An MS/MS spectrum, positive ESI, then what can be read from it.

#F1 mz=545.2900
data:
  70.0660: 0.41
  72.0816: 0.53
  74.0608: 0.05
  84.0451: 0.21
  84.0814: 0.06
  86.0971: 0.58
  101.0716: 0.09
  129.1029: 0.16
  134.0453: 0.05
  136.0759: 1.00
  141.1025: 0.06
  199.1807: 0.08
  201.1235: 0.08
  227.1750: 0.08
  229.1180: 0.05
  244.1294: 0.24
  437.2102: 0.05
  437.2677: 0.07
Low-mass fragments fit 129.1029 C6H13N2O+, 101.0716 C4H9N2O+, 86.0971 C5H12N+, 84.0814 C5H10N+, 84.0451 C4H6NO+, 74.0608 C3H8NO+, 72.0816 C4H10N+, 70.0660 C4H8N+. Elutes at 7.2 min.

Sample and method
Organism: Nostoc punctiforme
Mass spectrometer: Q Exactive
Preparation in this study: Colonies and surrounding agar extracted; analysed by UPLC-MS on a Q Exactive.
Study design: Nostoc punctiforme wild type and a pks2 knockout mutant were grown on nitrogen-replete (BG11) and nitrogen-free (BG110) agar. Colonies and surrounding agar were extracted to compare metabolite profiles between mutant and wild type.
Extract: colony and surrounding agar
Genotype: wild type
Strain: ATCC 29133 (PCC 73102)
Data set: Nostoc punctiforme ATCC 29133
Accession: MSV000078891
